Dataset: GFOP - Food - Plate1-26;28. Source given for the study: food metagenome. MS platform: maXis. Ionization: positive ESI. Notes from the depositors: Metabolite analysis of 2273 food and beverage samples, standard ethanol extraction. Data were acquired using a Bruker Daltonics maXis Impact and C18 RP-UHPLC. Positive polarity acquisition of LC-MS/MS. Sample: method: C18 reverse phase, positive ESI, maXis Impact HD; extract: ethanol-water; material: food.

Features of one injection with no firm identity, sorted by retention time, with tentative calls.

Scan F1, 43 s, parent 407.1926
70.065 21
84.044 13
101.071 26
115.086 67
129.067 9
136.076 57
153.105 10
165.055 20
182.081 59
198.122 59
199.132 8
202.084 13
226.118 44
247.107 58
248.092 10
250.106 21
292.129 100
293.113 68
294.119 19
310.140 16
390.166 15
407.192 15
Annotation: Likely Pro-Gln-Tyr, NC(=O)CCC(NC(=O)C1CCCN1)C(=O)NC(Cc1ccc(O)cc1)C(=O)O or a close isomer (C19H26N4O6, [M+H]+). Likely class: Polypeptides.
Ranked candidates for C19H26N4O6 [M+H]+: 0.78 Pro-Gln-Tyr, NC(=O)CCC(NC(=O)C1CCCN1)C(=O)NC(Cc1ccc(O)cc1)C(=O)O; 0.22 something else
Peaks: 407.192 = C19H27N4O6+ (precursor); 390.166 = C19H24N3O6+; 310.140 = C14H20N3O5+; 293.113 = C14H17N2O5+; 292.129 = C14H18N3O4+; 248.092 = C13H14NO4+; 247.107 = C13H15N2O3+; 226.118 = C10H16N3O3+; 202.084 = C10H10N4O+•; 182.081 = C9H12NO3+; 165.055 = C9H9O3+; 136.076 = C8H10NO+; 115.086 = C5H11N2O+; 101.071 = C4H9N2O+; 84.044 = C4H6NO+; 70.065 = C4H8N+

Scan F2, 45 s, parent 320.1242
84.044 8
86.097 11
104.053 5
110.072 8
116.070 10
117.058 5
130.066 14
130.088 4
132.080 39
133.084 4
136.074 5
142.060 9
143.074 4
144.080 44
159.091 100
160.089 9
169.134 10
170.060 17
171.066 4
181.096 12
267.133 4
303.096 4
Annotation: Likely Tryptophyl-Aspartate, NC(Cc1c[nH]c2ccccc12)C(=O)NC(CC(=O)O)C(=O)O or a close isomer (C15H17N3O5, [M+H]+). Likely class: Carboxylic acids and derivatives.
Ranked candidates for C15H17N3O5 [M+H]+: 0.73 Tryptophyl-Aspartate, NC(Cc1c[nH]c2ccccc12)C(=O)NC(CC(=O)O)C(=O)O; 0.27 something else
Peaks: 181.096 = C9H13N2O2+; 170.060 = C11H8NO+; 159.091 = C10H11N2+; 144.080 = C10H10N+; 142.060 = C5H8N3O2+; 132.080 = C9H10N+; 116.070 = C5H10NO2+; 110.072 = C5H8N3+; 86.097 = C5H12N+; 84.044 = C4H6NO+

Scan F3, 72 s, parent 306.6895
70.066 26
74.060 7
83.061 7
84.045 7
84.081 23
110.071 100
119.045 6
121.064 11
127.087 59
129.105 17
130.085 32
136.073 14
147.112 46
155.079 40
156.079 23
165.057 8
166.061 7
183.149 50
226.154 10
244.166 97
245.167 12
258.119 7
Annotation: Low-mass fragments fit 84.081 C5H10N+, 74.060 C3H8NO+, 70.066 C4H8N+. Commonly read as 84.081 (lysine or pipecolate immonium), 70.066 (proline immonium), though other structures fit. No formula scored well. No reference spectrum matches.

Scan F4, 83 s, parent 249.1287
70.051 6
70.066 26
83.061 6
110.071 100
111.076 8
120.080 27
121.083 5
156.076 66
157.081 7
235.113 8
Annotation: Low-mass fragments fit 70.066 C4H8N+. Commonly read as 70.066 (proline immonium), though other structures fit. No formula scored well. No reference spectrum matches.

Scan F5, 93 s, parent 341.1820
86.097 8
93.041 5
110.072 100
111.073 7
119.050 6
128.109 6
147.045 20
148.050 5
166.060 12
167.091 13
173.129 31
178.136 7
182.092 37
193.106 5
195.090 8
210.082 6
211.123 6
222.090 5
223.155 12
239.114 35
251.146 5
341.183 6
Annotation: C15H25N4O5+; most likely C15H24N4O5 as [M+H]+. No structure assigned. This scan alone may not settle the call.
Ranked candidates for C15H24N4O5 [M+H]+: 0.09 CC(C)CC(NC(=O)C(Cc1cnc[nH]1)NC(=O)C(C)O)C(=O)O (in silico); 0.03 CCC(C)C(NC(=O)C(Cc1cnc[nH]1)NC(=O)C(C)O)C(=O)O (in silico); 0.88 something else
Peaks: 341.183 = C15H25N4O5+ (precursor); 239.114 = C10H15N4O3+; 223.155 = C11H19N4O+; 211.123 = C14H15N2+; 193.106 = C8H17O5+; 182.092 = C8H12N3O2+; 173.129 = C8H17N2O2+; 167.091 = C6H15O5+; 110.072 = C5H8N3+

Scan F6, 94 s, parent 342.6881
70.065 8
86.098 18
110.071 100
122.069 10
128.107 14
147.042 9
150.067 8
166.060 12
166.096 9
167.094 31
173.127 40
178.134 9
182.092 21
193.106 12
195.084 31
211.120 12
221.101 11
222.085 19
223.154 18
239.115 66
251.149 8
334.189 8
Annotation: Low-mass fragments fit 128.107 C7H14NO+, 110.071 C5H8N3+, 70.065 C4H8N+. Commonly read as 110.071 (histidine immonium), though other structures fit. No formula scored well. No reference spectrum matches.

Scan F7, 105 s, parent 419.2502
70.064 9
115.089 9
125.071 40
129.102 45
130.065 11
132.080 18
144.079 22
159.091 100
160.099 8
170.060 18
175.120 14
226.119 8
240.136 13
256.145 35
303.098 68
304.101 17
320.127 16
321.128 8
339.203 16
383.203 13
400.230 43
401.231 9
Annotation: Low-mass fragments fit 159.091 C10H11N2+, 132.080 C9H10N+, 130.065 C9H8N+, 129.102 C6H13N2O+. Commonly read as 159.091 (tryptophan immonium), though other structures fit. No formula scored well. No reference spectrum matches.

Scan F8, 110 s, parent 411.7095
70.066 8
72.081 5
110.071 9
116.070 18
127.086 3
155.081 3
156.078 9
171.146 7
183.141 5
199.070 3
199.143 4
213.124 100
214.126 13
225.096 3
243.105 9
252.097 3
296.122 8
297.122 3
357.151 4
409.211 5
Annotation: Low-mass fragments fit 116.070 C5H10NO2+, 110.071 C5H8N3+. No formula scored well. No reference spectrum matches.

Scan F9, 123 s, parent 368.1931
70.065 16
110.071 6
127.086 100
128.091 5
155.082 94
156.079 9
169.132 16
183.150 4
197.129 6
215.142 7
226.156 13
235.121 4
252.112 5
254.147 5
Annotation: C16H26N5O5+; most likely C16H25N5O5 as [M+H]+. No structure assigned. Likely class: Carboxylic acids and derivatives.
Peaks: 252.112 = C15H14N3O+; 155.082 = C7H11N2O2+; 127.086 = C6H11N2O+; 110.071 = C5H8N3+; 70.065 = C4H8N+

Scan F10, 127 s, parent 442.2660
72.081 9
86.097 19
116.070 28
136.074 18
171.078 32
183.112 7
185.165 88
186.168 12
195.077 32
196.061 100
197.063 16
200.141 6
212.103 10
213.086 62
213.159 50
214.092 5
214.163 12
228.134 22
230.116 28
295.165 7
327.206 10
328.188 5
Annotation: Ion formula probably C20H36N5O6+. This scan alone may not settle the call.
Peaks: 295.165 = C15H23N2O4+; 228.134 = C10H18N3O3+; 213.159 = C11H21N2O2+; 213.086 = C9H13N2O4+; 212.103 = C9H14N3O3+; 185.165 = C10H21N2O+; 183.112 = C9H15N2O2+; 136.074 = C6H8N4+•; 116.070 = C5H10NO2+; 86.097 = C5H12N+; 72.081 = C4H10N+

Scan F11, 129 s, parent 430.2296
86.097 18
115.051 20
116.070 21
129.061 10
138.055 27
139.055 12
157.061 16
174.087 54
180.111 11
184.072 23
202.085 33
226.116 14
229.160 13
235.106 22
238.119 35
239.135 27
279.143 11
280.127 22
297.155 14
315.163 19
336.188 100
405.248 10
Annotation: Ion formula probably C18H32N5O7+. This spectrum alone may not be enough to confirm it.
Peaks: 336.188 = C12H26N5O6+; 297.155 = C13H21N4O4+; 279.143 = C12H23O7+; 239.135 = C7H19N4O5+; 238.119 = C13H18O4+•; 235.106 = C10H13N5O2+•; 202.085 = C10H10N4O+•; 174.087 = C6H12N3O3+; 157.061 = C6H9N2O3+; 138.055 = C7H8NO2+; 116.070 = C5H10NO2+; 86.097 = C5H12N+

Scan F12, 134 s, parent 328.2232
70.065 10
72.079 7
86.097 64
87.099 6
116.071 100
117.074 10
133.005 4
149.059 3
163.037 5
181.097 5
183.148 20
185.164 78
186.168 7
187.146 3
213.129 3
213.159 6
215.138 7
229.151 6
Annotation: Tentatively Leu-Val-Pro, CC(C)CC(N)C(=O)NC(C(=O)N1CCCC1C(=O)O)C(C)C or a related isomer (C16H29N3O4, [M+H]+). Likely class: Carboxylic acids and derivatives.
Ranked candidates for C16H29N3O4 [M+H]+: 0.10 Ile-Val-Pro, CCC(C)C(N)C(=O)NC(C(=O)N1CCCC1C(=O)O)C(C)C; 0.08 Val-Ile-Pro, CCC(C)C(NC(=O)C(N)C(C)C)C(=O)N1CCCC1C(=O)O; 0.06 Leu-Val-Pro, CC(C)CC(N)C(=O)NC(C(=O)N1CCCC1C(=O)O)C(C)C; 0.04 Val-Leu-Pro, CC(C)CC(NC(=O)C(N)C(C)C)C(=O)N1CCCC1C(=O)O; 0.72 something else
Peaks: 215.138 = C10H19N2O3+; 213.159 = C11H21N2O2+; 185.164 = C10H21N2O+; 183.148 = C10H19N2O+; 181.097 = C9H13N2O2+; 116.071 = C5H10NO2+; 86.097 = C5H12N+; 70.065 = C4H8N+

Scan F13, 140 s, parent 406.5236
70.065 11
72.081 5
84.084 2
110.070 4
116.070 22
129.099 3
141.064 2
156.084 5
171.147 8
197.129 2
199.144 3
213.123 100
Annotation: Low-mass fragments fit 116.070 C5H10NO2+, 70.065 C4H8N+. No formula scored well. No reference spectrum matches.

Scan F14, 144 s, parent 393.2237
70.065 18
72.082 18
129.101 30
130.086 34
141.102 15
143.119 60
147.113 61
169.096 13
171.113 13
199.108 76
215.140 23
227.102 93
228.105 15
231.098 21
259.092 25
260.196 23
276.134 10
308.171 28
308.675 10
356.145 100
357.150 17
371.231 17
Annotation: Low-mass fragments fit 171.113 C8H15N2O2+, 147.113 C6H15N2O2+, 141.102 C7H13N2O+, 130.086 C6H12NO2+, 70.065 C4H8N+. Commonly read as 70.065 (proline immonium), though other structures fit. No formula scored well. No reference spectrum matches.

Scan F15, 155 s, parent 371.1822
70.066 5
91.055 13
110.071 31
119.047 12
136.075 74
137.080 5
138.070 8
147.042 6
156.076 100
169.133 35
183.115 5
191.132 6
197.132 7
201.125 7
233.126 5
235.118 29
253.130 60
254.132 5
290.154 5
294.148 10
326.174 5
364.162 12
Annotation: Low-mass fragments fit 156.076 C6H10N3O2+, 136.075 C8H10NO+, 110.071 C5H8N3+. Commonly read as 136.075 (tyrosine immonium), 110.071 (histidine immonium), though other structures fit. Formula candidates: C18H23N6O3+, score 0.12. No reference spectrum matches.

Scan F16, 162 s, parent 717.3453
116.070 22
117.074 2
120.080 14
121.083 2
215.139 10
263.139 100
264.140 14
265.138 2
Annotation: Low-mass fragments fit 120.080 C8H10N+, 116.070 C5H10NO2+. No formula scored well. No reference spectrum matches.

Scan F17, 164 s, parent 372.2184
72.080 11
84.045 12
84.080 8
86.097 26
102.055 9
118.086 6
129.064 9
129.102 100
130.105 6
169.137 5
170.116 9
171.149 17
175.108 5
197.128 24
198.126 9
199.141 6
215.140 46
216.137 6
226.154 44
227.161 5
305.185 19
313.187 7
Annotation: Low-mass fragments fit 171.149 C9H19N2O+, 129.102 C6H13N2O+, 118.086 C5H12NO2+, 102.055 C4H8NO2+, 84.080 C5H10N+, 72.080 C4H10N+. No formula scored well. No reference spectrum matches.

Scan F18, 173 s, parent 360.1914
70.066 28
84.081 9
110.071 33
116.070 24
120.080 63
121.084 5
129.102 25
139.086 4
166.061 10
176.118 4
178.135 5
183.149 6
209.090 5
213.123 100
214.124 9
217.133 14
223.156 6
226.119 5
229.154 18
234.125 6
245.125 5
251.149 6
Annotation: Tentatively Phe-Pro-Pro, NC(Cc1ccccc1)C(=O)N1CCCC1C(=O)N1CCCC1C(=O)O or a related isomer (C19H25N3O4, [M+H]+). Likely class: Polypeptides.
Ranked candidates for C19H25N3O4 [M+H]+: 0.70 Phe-Pro-Pro, NC(Cc1ccccc1)C(=O)N1CCCC1C(=O)N1CCCC1C(=O)O; 0.30 something else
Peaks: 229.154 = C11H21N2O3+; 226.119 = C10H16N3O3+; 217.133 = C13H17N2O+; 213.123 = C10H17N2O3+; 183.149 = C10H19N2O+; 176.118 = C10H14N3+; 166.061 = C7H8N3O2+; 129.102 = C6H13N2O+; 120.080 = C8H10N+; 116.070 = C5H10NO2+; 110.071 = C5H8N3+; 84.081 = C5H10N+; 70.066 = C4H8N+

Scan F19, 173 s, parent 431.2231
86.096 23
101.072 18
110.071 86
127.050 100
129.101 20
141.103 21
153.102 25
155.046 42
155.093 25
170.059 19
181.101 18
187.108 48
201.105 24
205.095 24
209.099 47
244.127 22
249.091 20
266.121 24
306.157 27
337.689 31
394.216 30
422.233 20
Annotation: Low-mass fragments fit 153.102 C8H13N2O+, 127.050 C5H7N2O2+, 110.071 C5H8N3+, 86.096 C5H12N+. Commonly read as 110.071 (histidine immonium), 86.096 (leucine or isoleucine immonium), though other structures fit. No formula scored well. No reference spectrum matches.

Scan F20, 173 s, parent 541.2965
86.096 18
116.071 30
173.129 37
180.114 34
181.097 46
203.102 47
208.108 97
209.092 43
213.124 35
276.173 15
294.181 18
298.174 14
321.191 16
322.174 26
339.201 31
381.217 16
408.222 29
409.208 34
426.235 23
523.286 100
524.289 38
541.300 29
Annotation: Precursor loses H2O to 523.286. Low-mass fragments fit 173.129 C8H17N2O2+, 116.071 C5H10NO2+. No formula scored well. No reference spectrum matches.

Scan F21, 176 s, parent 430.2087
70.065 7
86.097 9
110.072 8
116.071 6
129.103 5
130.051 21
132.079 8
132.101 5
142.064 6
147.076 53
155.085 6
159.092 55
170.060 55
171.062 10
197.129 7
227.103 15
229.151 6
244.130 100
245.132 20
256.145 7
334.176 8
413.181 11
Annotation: Tentatively NC(=O)CCC(NC(=O)C1CCCN1C(=O)C(N)Cc1c[nH]c2ccccc12)C(=O)O or a related isomer (C21H27N5O5, [M+H]+). Likely class: Polypeptides.
Ranked candidates for C21H27N5O5 [M+H]+: 0.70 NC(=O)CCC(NC(=O)C1CCCN1C(=O)C(N)Cc1c[nH]c2ccccc12)C(=O)O; 0.30 something else
Peaks: 413.181 = C21H25N4O5+; 334.176 = C17H24N3O4+; 256.145 = C15H18N3O+; 227.103 = C10H15N2O4+; 170.060 = C11H8NO+; 159.092 = C10H11N2+; 155.085 = C12H11+; 147.076 = C5H11N2O3+; 142.064 = C10H8N+; 132.101 = C6H14NO2+; 116.071 = C5H10NO2+; 110.072 = C5H8N3+; 86.097 = C5H12N+; 70.065 = C4H8N+

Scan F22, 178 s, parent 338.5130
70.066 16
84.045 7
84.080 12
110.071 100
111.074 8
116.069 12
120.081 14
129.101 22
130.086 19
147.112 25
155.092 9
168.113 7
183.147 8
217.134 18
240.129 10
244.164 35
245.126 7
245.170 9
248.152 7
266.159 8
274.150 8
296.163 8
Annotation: Low-mass fragments fit 130.086 C6H12NO2+, 120.081 C8H10N+, 110.071 C5H8N3+, 84.080 C5H10N+. Commonly read as 110.071 (histidine immonium), though other structures fit. No formula scored well. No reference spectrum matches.
